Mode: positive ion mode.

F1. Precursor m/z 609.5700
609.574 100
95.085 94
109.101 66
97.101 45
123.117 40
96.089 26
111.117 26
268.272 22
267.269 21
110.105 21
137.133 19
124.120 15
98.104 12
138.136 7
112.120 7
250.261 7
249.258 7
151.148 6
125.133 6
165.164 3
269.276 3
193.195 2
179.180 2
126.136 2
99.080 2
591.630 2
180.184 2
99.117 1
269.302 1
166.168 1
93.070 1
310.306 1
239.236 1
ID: Small ions: 151.148 C11H19+, 137.133 C10H17+, 125.133 C9H17+, 123.117 C9H15+, 111.117 C8H15+, 109.101 C8H13+, 97.101 C7H13+, 95.085 C7H11+. Ranked ion formulas (unconfirmed): C41H73N2O+ 0.14. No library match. RT = 25.1 min

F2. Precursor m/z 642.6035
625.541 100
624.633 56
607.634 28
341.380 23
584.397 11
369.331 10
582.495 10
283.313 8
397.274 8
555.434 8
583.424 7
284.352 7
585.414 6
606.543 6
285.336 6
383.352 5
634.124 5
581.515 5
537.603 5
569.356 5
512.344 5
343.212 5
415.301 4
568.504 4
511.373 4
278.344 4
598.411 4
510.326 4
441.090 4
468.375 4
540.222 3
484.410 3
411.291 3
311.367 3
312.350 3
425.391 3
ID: Ion formula probably C39H80NO5+. RT = 25.1 min

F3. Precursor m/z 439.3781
439.379 100 C27H51O4+ precursor
95.085 74 C7H11+
109.101 70 C8H13+
183.175 61 C12H23O+
383.141 21
123.117 20 C9H15+
327.079 14
97.101 12 C7H13+
165.164 10 C12H21+
155.143 4 C10H19O+
267.288 2
123.041 2
111.117 2
137.133 2
193.084 1
211.207 1
127.112 1
99.080 1
201.184 1
266.284 1
325.160 1
267.121 1
379.215 1
167.157 1
351.210 1
95.051 1
306.112 1
ID: Ion formula probably C27H51O4+. Possibly formed in the source. RT = 25.3 min

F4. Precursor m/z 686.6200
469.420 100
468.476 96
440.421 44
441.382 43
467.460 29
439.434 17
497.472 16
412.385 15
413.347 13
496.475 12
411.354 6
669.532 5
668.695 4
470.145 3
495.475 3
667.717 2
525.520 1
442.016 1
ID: Ion formula probably C41H82NO6+. The selected precursor is its M+2 isotope peak. RT = 25.3 min

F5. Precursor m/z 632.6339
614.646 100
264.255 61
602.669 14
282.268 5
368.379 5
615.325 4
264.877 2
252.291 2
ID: Ion formula probably C42H82NO2+. A better scan would help confirm this. Much of the strong signal is not assigned to this ion. RT = 25.5 min

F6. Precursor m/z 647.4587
647.460 100 C42H64O3P+ precursor
441.292 14
264.269 11
347.177 5 C20H28O3P+
265.272 5
591.397 4 C38H56O3P+ (C4H8 lost)
282.280 2
278.285 2
628.641 2
385.231 1
403.241 1 C24H36O3P+
283.284 1
279.288 1
147.117 1 C11H15+
252.270 1
629.643 1
266.286 1
291.115 1 C16H20O3P+
189.164 1 C14H21+
ID: Ion C42H64O3P+, likely [M+H]+ of C42H63O3P; structure open. RT = 24.9 min.
Candidates for C42H63O3P [M+H]+, with the chance of each: Irgafos 168, CC(C)(C)c1ccc(OP(Oc2ccc(C(C)(C)C)cc2C(C)(C)C)Oc2ccc(C(C)(C)C)cc2C(C)(C)C)c(C(C)(C)C)c1: 0.30 | tris(3,5-ditert-butylphenyl) phosphite, CC(C)(C)c1cc(OP(Oc2cc(C(C)(C)C)cc(C(C)(C)C)c2)Oc2cc(C(C)(C)C)cc(C(C)(C)C)c2)cc(C(C)(C)C)c1: 0.04 | not listed: 0.66

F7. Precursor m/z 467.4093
467.410 100 C29H55O4+ precursor
95.085 44 C7H11+
109.101 40 C8H13+
183.175 26 C12H23O+
211.206 17 C14H27O+
123.117 15 C9H15+
97.101 9 C7H13+
137.133 6 C10H17+
111.117 6 C8H15+
165.164 5 C12H21+
193.195 3 C14H25+
155.143 2 C10H19O+
151.148 2
239.237 1
99.080 1
ID: Ion formula probably C29H55O4+. Class: Glycerolipids. RT = 25.2 min

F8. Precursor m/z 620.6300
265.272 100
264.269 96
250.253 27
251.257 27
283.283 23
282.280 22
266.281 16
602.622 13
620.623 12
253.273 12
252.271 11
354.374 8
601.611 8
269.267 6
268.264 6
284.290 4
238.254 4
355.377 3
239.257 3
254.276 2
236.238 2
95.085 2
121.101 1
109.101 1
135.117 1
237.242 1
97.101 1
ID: Likely inorganic or metal-containing ion. A better scan would help confirm this. RT = 25.0 min

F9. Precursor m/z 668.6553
650.646 100 C42H84NO3+ (H2O lost)
300.290 56 C18H38NO2+
282.280 52 C18H36NO+
311.295 40 C20H39O2+
283.264 38 C18H35O2+
264.269 34 C18H34N+
318.301 23 C18H40NO3+
632.635 20 C42H82NO2+ (2 H2O lost)
368.389 16 C24H50NO+
265.253 12 C18H33O+
252.269 4
95.085 3
109.101 2
614.625 2
270.280 2
97.101 1
310.311 1
328.322 1
268.263 1
123.117 1
286.275 1
292.301 1
ID: Likely the lipid Cer 42:0;O3 (C42H85NO4, [M+H]+). RT = 24.9 min

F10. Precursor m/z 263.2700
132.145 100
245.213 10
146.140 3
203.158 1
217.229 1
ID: Ion formula probably C14H35N2O2+. A better scan would help confirm this. Much of the strong signal is not assigned to this ion. RT = 24.9 min

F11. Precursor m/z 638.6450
620.635 100 C41H82NO2+ (H2O lost)
284.295 30 C18H38NO+
354.374 15 C23H48NO+
266.285 15 C18H36N+
311.295 11 C20H39O2+
283.264 10 C18H35O2+
602.625 7 C41H80NO+ (2 H2O lost)
302.306 7 C18H40NO2+
270.279 4 C17H36NO+
268.300 3
298.311 2
252.269 2
368.390 2
95.085 2
109.101 2
288.290 1
254.285 1
316.322 1
ID: Likely the lipid Cer 41:0;O2 (C41H83NO3, [M+H]+). RT = 25.3 min

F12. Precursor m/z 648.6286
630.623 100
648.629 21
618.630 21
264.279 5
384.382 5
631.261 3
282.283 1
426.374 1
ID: Ion formula probably C42H82NO3+. RT = 25.0 min

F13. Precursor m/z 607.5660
607.567 100 C39H75O4+ precursor
95.085 31 C7H11+
109.101 24 C8H13+
97.101 17 C7H13+
123.117 15 C9H15+
267.269 15 C18H35O+
111.117 10 C8H15+
137.133 8 C10H17+
249.258 4 C18H33+
151.148 3 C11H19+
125.133 2 C9H17+
268.272 2
165.164 2 C12H21+
96.089 2
179.180 1 C13H23+
110.105 1
193.195 1
124.120 1
98.104 1
341.305 1
250.262 1
268.299 1
207.211 1
99.080 1
495.267 1
99.116 1
285.278 1
153.164 1
ID: The ion is C39H75O4+. RT = 25.1 min

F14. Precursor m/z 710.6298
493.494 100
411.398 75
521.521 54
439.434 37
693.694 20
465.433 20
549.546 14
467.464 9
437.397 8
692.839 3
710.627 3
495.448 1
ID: The ion is C43H84NO6+. A better scan would help confirm this. RT = 25.3 min

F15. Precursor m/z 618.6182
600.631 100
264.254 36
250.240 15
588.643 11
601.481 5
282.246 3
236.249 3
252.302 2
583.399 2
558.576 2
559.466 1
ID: The ion is C41H80NO2+. A better scan would help confirm this. Much of the strong signal is not assigned to this ion. RT = 25.1 min

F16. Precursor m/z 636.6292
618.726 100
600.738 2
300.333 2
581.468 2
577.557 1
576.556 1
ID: Ion formula probably C41H82NO3+. Much of the strong signal is not assigned to this ion. RT = 25.0 min

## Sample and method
Organism or sample type: Homo sapiens
Instrument: LTQ Velos ETD
Preparation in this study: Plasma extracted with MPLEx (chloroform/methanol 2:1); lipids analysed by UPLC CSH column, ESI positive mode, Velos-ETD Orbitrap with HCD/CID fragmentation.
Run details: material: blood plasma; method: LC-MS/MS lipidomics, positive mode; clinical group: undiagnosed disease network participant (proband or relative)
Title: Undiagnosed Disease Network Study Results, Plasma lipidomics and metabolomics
